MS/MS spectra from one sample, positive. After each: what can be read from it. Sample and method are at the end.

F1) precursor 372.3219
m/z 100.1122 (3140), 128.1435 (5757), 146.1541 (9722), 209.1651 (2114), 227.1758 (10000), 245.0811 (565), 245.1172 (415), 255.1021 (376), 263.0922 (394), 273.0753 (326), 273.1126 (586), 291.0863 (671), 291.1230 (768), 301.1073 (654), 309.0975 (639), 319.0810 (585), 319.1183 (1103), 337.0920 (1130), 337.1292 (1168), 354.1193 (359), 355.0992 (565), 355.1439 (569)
Tentative formulas, best first: C20H42N3O3+ 0.20. Low-mass fragments fit 146.1541 C8H20NO+, 128.1435 C8H18N+, 100.1122 C6H14N+. tR 3.1 min.

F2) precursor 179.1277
m/z 81.0703 (235), 89.0598 (10000) "C4H9O2+ (loss of C4H10O2)", 91.0547 (228), 91.0753 (288), 93.0699 (309), 105.0700 (552), 107.0707 (272), 109.0650 (248), 117.0911 (7158) "C6H13O2+ (loss of C2H6O2)", 119.0493 (219), 119.0856 (622), 121.0653 (366), 133.0649 (641), 133.0861 (1597) "C6H13O3+ (loss of C2H6O)", 133.1012 (575), 137.1070 (226), 151.0751 (378), 161.0599 (249), 161.0961 (414), 161.1079 (309), 162.0547 (312), 179.1292 (363) "C8H19O4+ (precursor)"
[M+H]+ of C8H18O4; a weak lead is 2-[2-(2-Ethoxyethoxy)ethoxy]ethanol, CCOCCOCCOCCO or something close to it. Class: Organooxygen compounds. tR 3.1 min.
Possible structures for C8H18O4 [M+H]+ (probability): 2-[2-(2-Ethoxyethoxy)ethoxy]ethanol, CCOCCOCCOCCO (0.28); none of these (0.72)

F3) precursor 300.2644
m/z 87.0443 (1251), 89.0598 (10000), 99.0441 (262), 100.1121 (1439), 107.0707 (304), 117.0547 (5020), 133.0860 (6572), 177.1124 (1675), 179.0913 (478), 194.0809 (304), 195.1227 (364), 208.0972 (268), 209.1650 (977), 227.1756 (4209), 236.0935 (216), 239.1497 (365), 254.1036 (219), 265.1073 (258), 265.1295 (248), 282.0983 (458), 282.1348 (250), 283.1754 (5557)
Low-mass fragments fit 100.1121 C6H14N+, 89.0598 C4H9O2+, 87.0443 C4H7O2+. Possible markers: 89.0598 (polyethylene glycol unit). tR 3.1 min.

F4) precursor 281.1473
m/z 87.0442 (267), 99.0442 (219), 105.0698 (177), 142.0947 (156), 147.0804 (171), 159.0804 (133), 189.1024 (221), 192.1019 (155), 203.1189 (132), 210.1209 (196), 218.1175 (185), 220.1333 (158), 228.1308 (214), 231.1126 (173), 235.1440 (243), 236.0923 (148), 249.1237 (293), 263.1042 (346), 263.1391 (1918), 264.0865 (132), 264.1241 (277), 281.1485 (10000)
Ion formula probably C12H22N2NaO4+. tR 3.1 min.

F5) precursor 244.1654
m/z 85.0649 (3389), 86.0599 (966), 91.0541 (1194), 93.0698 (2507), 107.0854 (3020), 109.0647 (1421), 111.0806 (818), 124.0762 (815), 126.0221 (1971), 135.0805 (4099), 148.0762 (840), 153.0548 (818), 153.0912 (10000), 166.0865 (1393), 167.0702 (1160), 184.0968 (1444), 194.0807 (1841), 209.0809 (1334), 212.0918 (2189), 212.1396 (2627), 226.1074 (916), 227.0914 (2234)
Tentative formulas, best first: C11H22N3O3+ 0.20. Neutral losses: CH4O to 212.1396. Low-mass fragments fit 135.0805 C9H11O+, 124.0762 C7H10NO+, 111.0806 C7H11O+, 109.0647 C7H9O+, 107.0854 C8H11+, 93.0698 C7H9+, 91.0541 C7H7+, 86.0599 C4H8NO+, 85.0649 C5H9O+. tR 3.1 min.

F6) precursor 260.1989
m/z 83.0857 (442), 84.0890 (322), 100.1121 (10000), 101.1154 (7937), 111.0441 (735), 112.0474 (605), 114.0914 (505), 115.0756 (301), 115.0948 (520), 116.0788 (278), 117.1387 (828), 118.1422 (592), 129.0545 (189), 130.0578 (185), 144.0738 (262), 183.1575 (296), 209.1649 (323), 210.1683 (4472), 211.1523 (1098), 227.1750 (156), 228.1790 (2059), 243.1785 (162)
Low-mass fragments fit 117.1387 C6H17N2+, 114.0914 C6H12NO+, 100.1121 C6H14N+. tR 3.1 min.

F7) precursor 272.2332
m/z 83.0857 (416) "C6H11+", 100.1121 (4861) "C6H14N+", 117.1387 (133), 128.1071 (934) "C7H14NO+", 139.0865 (113), 145.1337 (133), 209.1650 (2690) "C12H21N2O+ (loss of C2H9NO)", 227.1756 (10000) "C12H23N2O2+ (loss of C2H7N)", 255.1705 (940)
Ion formula probably C14H30N3O2+. This scan alone may not settle the call. tR 3.2 min.

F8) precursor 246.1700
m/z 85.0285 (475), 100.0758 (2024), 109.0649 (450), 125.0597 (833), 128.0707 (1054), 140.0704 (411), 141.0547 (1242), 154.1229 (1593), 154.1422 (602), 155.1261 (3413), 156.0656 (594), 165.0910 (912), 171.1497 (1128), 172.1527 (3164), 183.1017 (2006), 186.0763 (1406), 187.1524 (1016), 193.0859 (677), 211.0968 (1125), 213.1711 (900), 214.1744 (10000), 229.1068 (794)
The ion is C12H24NO4+. tR 3.2 min.

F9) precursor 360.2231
m/z 87.0442 (10000) "C4H7O2+", 89.0599 (830) "C4H9O2+", 113.0598 (989) "C6H9O2+", 117.0913 (350), 131.0704 (2983) "C6H11O3+", 133.0857 (401) "C6H13O3+", 175.0972 (677) "C8H15O4+", 219.1220 (1389), 233.0811 (357), 261.1130 (445), 279.0874 (616), 279.1224 (442), 289.1075 (356), 297.0974 (404), 307.0817 (548), 307.1186 (834), 307.1770 (563), 325.0923 (987), 325.1287 (715), 343.1005 (541), 343.1406 (382), 360.2188 (885) "C14H34NO9+ (precursor)"
Ion formula probably C14H34NO9+. This ion alone may not settle the call. tR 3.2 min.

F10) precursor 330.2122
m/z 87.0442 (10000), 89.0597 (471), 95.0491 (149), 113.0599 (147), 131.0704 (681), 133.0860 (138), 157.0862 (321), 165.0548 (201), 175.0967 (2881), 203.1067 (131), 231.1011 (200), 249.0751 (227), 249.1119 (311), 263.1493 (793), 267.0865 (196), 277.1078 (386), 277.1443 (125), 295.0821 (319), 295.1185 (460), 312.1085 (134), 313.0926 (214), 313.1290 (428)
Low-mass fragments fit 87.0442 C4H7O2+. tR 3.2 min.

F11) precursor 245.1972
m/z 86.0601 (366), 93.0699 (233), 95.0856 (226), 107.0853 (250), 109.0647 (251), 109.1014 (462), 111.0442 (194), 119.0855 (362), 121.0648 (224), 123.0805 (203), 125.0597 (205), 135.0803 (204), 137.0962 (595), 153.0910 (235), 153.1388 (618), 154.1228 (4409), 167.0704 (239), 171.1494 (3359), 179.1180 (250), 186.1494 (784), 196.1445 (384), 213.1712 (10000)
Tentative formulas, best first: C11H25N4O2+ 0.30. Neutral losses: CH4O to 213.1712. Low-mass fragments fit 171.1494 C9H19N2O+, 154.1228 C9H16NO+, 153.1388 C9H17N2+. tR 3.2 min.

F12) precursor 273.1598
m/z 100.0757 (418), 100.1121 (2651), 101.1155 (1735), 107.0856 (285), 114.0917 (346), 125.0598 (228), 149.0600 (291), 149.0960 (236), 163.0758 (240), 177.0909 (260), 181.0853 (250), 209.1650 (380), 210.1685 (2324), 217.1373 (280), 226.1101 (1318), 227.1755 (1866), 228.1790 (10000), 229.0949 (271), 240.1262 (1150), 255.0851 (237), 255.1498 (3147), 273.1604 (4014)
Ion formula probably C16H21N2O2+. This scan alone may not settle the call. Some main peaks are unassigned, so the spectrum may be mixed. tR 3.3 min.

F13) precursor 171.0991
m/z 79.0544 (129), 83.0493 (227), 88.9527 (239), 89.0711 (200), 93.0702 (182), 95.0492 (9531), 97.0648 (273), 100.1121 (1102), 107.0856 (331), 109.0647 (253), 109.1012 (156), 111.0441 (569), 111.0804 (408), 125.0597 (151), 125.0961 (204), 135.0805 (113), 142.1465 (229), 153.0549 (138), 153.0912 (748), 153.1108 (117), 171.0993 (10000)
The ion is C7H16NaO3+. This ion alone may not settle the call. tR 3.3 min.

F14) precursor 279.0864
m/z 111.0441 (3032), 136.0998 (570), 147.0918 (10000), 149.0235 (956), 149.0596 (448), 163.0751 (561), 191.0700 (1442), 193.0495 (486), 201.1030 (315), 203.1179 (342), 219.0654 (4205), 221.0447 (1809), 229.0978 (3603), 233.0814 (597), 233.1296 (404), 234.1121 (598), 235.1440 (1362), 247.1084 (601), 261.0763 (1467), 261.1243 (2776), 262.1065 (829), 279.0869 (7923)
Ion formula probably C14H15O6+. tR 3.3 min.

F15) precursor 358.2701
m/z 87.0442 (1218) "C4H7O2+", 89.0599 (1841), 100.1121 (2986) "C6H14N+", 103.0391 (6299) "C4H7O3+", 114.0914 (3574) "C6H12NO+", 121.0862 (394) "C5H13O3+", 131.0703 (637) "C6H11O3+", 133.0861 (1252), 147.0652 (1410) "C6H11O4+", 191.0915 (618), 207.1224 (396), 209.1650 (1458) "C12H21N2O+", 227.1755 (637) "C12H23N2O2+", 235.1167 (370), 259.0971 (435), 277.1074 (745), 295.1183 (484), 305.1028 (713), 323.1133 (1323), 340.2592 (421) "C18H34N3O3+ (loss of H2O)", 341.1241 (884), 358.2701 (10000) "C18H36N3O4+ (precursor)"
[M+H]+ of C18H35N3O4; a weak lead is 6-[6-(6-aminohexanoylamino)hexanoylamino]hexanoic acid, NCCCCCC(=O)NCCCCCC(=O)NCCCCCC(=O)O or something close to it. tR 3.3 min.
Possible structures for C18H35N3O4 [M+H]+ (probability): 6-[6-(6-aminohexanoylamino)hexanoylamino]hexanoic acid, NCCCCCC(=O)NCCCCCC(=O)NCCCCCC(=O)O (0.27); none of these (0.73)

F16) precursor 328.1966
m/z 89.0598 (819) "C4H9O2+", 99.0441 (10000) "C5H7O2+", 117.0547 (1277) "C5H9O3+", 133.0860 (453) "C6H13O3+", 161.0810 (1503) "C7H13O4+", 177.1122 (150), 195.1229 (648) "C8H19O5+", 205.1072 (1230), 293.1033 (121), 310.1292 (119), 311.1117 (140), 311.1704 (477) "C13H27O8+ (loss of NH3)"
[M+NH4]+ of C13H26O8; best candidate, uncertain: O=C(O)CCOCCOCCOCCOCCOCCO. tR 3.3 min.
Possible structures for C13H26O8 [M+NH4]+ (probability): O=C(O)CCOCCOCCOCCOCCOCCO (0.58); none of these (0.42)

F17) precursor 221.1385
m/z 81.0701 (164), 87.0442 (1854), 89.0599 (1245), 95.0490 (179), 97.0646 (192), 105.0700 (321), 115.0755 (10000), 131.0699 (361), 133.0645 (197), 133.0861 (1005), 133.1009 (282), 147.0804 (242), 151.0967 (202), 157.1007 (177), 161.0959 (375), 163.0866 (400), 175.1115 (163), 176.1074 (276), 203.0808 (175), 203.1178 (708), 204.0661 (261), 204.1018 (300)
Tentative formulas, best first: C10H21O5+ 0.69. Top candidate: [M+H]+ of C10H20O5. If C10H21O5+: assigned ions: 133.0861 C6H13O3+, 115.0755 C6H11O2+, 89.0599 C4H9O2+, 87.0442 C4H7O2+. tR 3.3 min.

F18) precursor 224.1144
m/z 89.0594 (81), 93.0699 (162), 121.0651 (109), 141.9582 (77), 155.9751 (151), 159.9687 (74), 164.1068 (73), 165.0544 (187), 165.0912 (184), 168.0766 (96) "C7H10N3O2+ (loss of C2H4N2)", 177.9561 (70), 178.0860 (81), 178.1595 (161), 192.1016 (129), 194.0675 (154) "C7H8N5O2+ (loss of C2H6)", 200.9723 (115), 206.0818 (141), 206.1181 (252), 206.1527 (63), 208.0828 (118) "C8H10N5O2+ (loss of CH4)", 209.0909 (1908) "C8H11N5O2+•", 224.1137 (10000) "C9H14N5O2+ (precursor)"
Ion C9H14N5O2+, likely [M+H]+ of C9H13N5O2; structure open. tR 3.3 min.

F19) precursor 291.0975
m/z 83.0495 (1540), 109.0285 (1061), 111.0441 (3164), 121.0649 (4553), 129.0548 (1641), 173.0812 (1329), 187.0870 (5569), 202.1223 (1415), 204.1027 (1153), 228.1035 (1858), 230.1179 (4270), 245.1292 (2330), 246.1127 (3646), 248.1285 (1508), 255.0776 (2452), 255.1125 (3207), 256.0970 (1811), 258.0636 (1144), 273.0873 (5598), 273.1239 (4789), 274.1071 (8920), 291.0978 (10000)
Ion C14H15N2O5+, likely [M+H]+ of C14H14N2O5; structure open. tR 3.4 min.

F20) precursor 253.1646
m/z 81.0702 (1335) "C6H9+", 83.0493 (2556) "C5H7O+", 89.0599 (6289) "C4H9O2+", 93.0701 (1302) "C7H9+", 103.0755 (10000) "C5H11O2+", 105.0700 (1775) "C8H9+", 119.0857 (1389) "C9H11+", 121.0647 (1963) "C8H9O+", 131.0857 (1523) "C10H11+", 133.0861 (3428) "C6H13O3+", 147.0807 (1730), 147.1014 (1599) "C7H15O3+", 161.0714 (1279), 161.0965 (2494), 190.0866 (1344), 190.1229 (3140), 217.1230 (1791), 221.0934 (2478), 235.1083 (1620), 235.1480 (3093), 236.0926 (1515), 236.1276 (2035)
[M+H]+ of C11H24O6; a weak lead is 2,5,8,11,14-Pentaoxahexadecan-16-ol, COCCOCCOCCOCCOCCO or something close to it. tR 3.4 min.
Possible structures for C11H24O6 [M+H]+ (probability): 2,5,8,11,14-Pentaoxahexadecan-16-ol, COCCOCCOCCOCCOCCO (0.20); none of these (0.80)

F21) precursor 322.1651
m/z 109.0650 (207) "C7H9O+", 138.1273 (204) "C9H16N+", 173.0961 (168) "C12H13O+", 178.0863 (231) "C10H12NO2+", 230.1542 (386) "C15H20NO+ (loss of C2H4O4)", 241.1071 (236) "C12H17O5+ (loss of C5H7N)", 258.1486 (199) "C16H20NO2+ (loss of CH2O2 + H2O)", 262.1076 (174) "C14H16NO4+ (loss of C3H8O)", 264.1944 (183), 269.1016 (408), 269.1378 (200) "C14H21O5+ (loss of C3H3N)", 276.1234 (318) "C15H18NO4+ (loss of C2H6O)", 276.1602 (238) "C16H22NO3+ (loss of CH2O2)", 277.1176 (225), 287.1107 (177), 290.1031 (208), 304.0850 (172), 304.1195 (640), 304.1561 (350), 305.1136 (248), 305.1491 (210), 322.1653 (10000) "C17H24NO5+ (precursor)"
Ion C17H24NO5+, likely [M+H]+ of C17H23NO5; structure open. This scan alone may not settle the call. tR 3.4 min.

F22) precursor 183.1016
m/z 81.0701 (1301) "C6H9+", 93.0700 (2622) "C7H9+ (loss of C3H6O3)", 95.0856 (2778) "C7H11+ (loss of C3H4O3)", 97.0649 (2451) "C6H9O+ (loss of C4H6O2)", 99.0441 (10000) "C5H7O2+ (loss of C5H8O)", 109.0649 (698) "C7H9O+ (loss of C3H6O2)", 109.1013 (1370) "C8H13+ (loss of C2H2O3)", 113.9638 (7759), 119.0858 (1741) "C9H11+ (loss of CH2O2 + H2O)", 123.0441 (710) "C7H7O2+ (loss of C3H8O)", 123.0805 (5674) "C8H11O+ (loss of C2H4O2)", 125.0598 (5898) "C7H9O2+ (loss of C3H6O)", 127.0755 (1958) "C7H11O2+ (loss of C3H4O)", 131.9744 (2461), 137.0963 (4834) "C9H13O+ (loss of CH2O2)", 141.0911 (1329) "C8H13O2+ (loss of C2H2O)", 141.9588 (1616), 147.0805 (2073) "C10H11O+ (loss of 2 H2O)", 155.1068 (2832) "C9H15O2+ (loss of CO)", 159.9693 (1453), 165.0912 (7969) "C10H13O2+ (loss of H2O)", 183.1016 (6187) "C10H15O3+ (precursor)"
Ion C10H15O3+, likely [M+H]+ of C10H14O3; structure open. tR 3.4 min.

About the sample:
Source given for the study: environmental samples
Acquired on: Q Exactive
Study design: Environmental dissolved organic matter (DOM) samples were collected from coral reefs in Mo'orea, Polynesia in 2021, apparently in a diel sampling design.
Setting: coral reef
Material: reef water dissolved organic matter
Dataset: Moorea2021 Diel PearlJam Recharge
Keywords: Coral reefs, DOM
Repository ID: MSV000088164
